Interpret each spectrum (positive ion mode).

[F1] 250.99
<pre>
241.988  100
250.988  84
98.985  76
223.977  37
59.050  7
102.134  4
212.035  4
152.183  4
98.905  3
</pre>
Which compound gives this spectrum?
Likely inorganic or metal-containing ion. It comes off at 1973 s.

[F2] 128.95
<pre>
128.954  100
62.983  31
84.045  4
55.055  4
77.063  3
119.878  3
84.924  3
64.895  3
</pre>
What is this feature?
Not annotated. It comes off at 1982 s.

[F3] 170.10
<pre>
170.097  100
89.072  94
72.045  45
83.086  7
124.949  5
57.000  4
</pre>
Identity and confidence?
By mass alone: 89.072 C3H9N2O+, 83.086 C6H11+. It comes off at 1974 s.

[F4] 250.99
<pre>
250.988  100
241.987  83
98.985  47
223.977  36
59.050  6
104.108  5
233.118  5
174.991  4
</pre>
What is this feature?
Likely inorganic or metal-containing ion. It comes off at 1983 s.

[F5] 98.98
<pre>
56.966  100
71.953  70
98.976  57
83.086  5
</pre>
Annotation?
Likely inorganic or metal-containing ion. It comes off at 1977 s.

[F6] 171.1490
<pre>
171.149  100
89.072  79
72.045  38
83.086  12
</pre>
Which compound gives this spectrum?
By mass alone: 89.072 C3H9N2O+, 83.086 C6H11+, 72.045 C3H6NO+. It comes off at 1981 s.

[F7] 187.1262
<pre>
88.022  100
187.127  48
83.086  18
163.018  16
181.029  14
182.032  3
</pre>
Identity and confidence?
By mass alone: 83.086 C6H11+. It comes off at 1977 s.

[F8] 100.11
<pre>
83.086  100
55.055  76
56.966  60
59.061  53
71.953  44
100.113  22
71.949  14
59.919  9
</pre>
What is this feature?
No confident match or formula. It comes off at 1979 s.

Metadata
Source: Mesorhizobium_sp
MS platform: Q Exactive
Study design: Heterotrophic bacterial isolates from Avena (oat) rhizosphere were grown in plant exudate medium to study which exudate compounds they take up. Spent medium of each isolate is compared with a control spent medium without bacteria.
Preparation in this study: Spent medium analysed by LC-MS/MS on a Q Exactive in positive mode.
Method: Q Exactive, positive mode, LC-MS/MS
Material: spent medium
Treatment: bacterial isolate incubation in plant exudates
Strain: URHA0056
Project: Avena isolates exudates uptake
Tags: Avena, isolates, exudates, uptake
